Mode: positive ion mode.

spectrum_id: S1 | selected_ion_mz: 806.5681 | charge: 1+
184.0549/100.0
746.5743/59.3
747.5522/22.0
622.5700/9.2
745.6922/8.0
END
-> Best ion formula, uncertain: C46H81NO8P+. Some main peaks are unassigned, so the spectrum may be mixed. Retention 1083 s.

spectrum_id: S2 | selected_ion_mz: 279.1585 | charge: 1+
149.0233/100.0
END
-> C16H23O4+; most likely C16H22O4 as [M+H]+. No structure assigned. Class: Benzene and substituted derivatives. Estimated probability 0.77. Retention 1090 s.
Peaks: 149.0233 C8H5O3+ loss of C8H18O
Candidates for C16H22O4 [M+H]+, with the chance of each: 0.27 Dibutyl phthalate, CCCCOC(=O)c1ccccc1C(=O)OCCCC; 0.06 Diisobutyl phthalate, CC(C)COC(=O)c1ccccc1C(=O)OCC(C)C; 0.05 Octyl hydrogen phthalate, CCCCCCCCOC(=O)c1ccccc1C(=O)O; 0.62 other

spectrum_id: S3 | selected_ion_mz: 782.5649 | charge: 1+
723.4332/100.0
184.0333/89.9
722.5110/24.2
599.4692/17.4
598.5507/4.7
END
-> Best ion formula, uncertain: C42H82NNaO8P+. Estimated probability 0.62. Retention 1145 s.
Peaks: 722.5110 C39H74NNaO7P+ loss of C3H8O; 598.5507 C38H73NNaO2+ loss of C4H9O6P

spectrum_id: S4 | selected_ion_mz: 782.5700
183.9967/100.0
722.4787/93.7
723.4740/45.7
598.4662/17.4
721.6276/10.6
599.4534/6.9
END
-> Best ion formula, uncertain: C44H81NO8P+. A better scan would help confirm this. Some main peaks are unassigned, so the spectrum may be mixed. Retention 1155 s.

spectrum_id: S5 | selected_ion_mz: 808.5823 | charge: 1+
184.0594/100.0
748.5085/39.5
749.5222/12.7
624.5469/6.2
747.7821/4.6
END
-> Best ion formula, uncertain: C46H83NO8P+. A better scan would help confirm this. Estimated probability 0.69. Retention 1181 s.
Peaks: 624.5469 C38H75NO3P+ loss of C8H8O5; 184.0594 C8H10NO4+

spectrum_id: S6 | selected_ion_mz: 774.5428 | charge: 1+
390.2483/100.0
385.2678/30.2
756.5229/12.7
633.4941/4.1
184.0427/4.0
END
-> Best ion formula, uncertain: C45H77NO7P+. A better scan would help confirm this. Retention 1197 s.

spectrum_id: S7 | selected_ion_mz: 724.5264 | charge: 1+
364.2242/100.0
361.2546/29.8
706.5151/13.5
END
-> Best ion formula, uncertain: C41H75NO7P+. Class: Glycerophospholipids. A better scan would help confirm this. Estimated probability 0.84. Retention 1213 s.
Peaks: 706.5151 C41H73NO6P+ loss of H2O; 364.2242 C17H35NO5P+

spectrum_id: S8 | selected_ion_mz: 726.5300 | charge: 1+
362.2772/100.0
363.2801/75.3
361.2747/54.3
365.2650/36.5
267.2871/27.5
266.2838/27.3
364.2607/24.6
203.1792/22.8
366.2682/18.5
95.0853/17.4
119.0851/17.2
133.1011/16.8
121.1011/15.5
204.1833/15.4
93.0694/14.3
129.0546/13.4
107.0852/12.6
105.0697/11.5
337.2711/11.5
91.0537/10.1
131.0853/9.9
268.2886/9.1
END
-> Best ion formula, uncertain: C41H75NO7P+. What was isolated is the M+2 isotope of that ion. Estimated probability 0.51. Retention 1217 s.

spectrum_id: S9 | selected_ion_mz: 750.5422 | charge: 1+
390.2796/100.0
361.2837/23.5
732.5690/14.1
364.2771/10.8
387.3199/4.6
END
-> Best ion formula, uncertain: C43H77NO7P+. Estimated probability 0.79. Retention 1231 s.
Peaks: 390.2796 C27H36NO+

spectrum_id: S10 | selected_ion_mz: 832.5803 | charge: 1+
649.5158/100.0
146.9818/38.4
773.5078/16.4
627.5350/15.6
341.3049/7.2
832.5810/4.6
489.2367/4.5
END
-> A weak lead: PC 38:4, C46H84NO8P, [M+Na]+. Estimated probability 0.50. Retention 1255 s.
Peaks: 832.5810 C46H84NNaO8P+ (precursor); 773.5078 C43H75NaO8P+ loss of C3H9N; 627.5350 C41H71O4+; 489.2367 C25H39NaO6P+; 341.3049 C21H41O3+; 146.9818 C2H5NaO4P+

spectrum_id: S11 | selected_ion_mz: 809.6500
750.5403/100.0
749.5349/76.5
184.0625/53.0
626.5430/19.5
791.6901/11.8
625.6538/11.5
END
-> Best ion formula, uncertain: C47H90N2O6P+. A better scan would help confirm this. Some main peaks are unassigned, so the spectrum may be mixed. Retention 1259 s.

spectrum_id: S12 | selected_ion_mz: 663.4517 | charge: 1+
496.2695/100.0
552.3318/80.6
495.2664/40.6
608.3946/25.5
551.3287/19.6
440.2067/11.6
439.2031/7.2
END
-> [M+H]+ of C42H63O4P, probably Tris(2,4-di-tert-butylphenyl)phosphate, CC(C)(C)c1ccc(OP(=O)(Oc2ccc(C(C)(C)C)cc2C(C)(C)C)Oc2ccc(C(C)(C)C)cc2C(C)(C)C)c(C(C)(C)C)c1. Retention 1271 s.

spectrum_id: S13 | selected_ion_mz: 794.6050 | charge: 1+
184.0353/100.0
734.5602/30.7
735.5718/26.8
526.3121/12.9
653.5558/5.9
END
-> Best ion formula, uncertain: C46H85NO7P+. A better scan would help confirm this. Retention 1300 s.

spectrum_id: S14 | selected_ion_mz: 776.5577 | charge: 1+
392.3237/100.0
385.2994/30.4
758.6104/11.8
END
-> Best ion formula, uncertain: C45H79NO7P+. A better scan would help confirm this. Retention 1300 s.

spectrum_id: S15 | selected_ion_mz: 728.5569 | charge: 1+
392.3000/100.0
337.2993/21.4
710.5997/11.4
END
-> Ion formula C41H79NO7P+; adduct and structure open. A better scan would help confirm this. Retention 1327 s.

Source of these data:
Sample origin: Homo sapiens
Instrument: LTQ Velos ETD
Study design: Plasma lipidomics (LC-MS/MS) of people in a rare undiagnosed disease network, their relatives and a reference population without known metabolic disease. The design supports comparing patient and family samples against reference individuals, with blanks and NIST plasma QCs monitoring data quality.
Material: blood plasma
Clinical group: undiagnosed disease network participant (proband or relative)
Method: LC-MS/MS lipidomics positive mode
Study: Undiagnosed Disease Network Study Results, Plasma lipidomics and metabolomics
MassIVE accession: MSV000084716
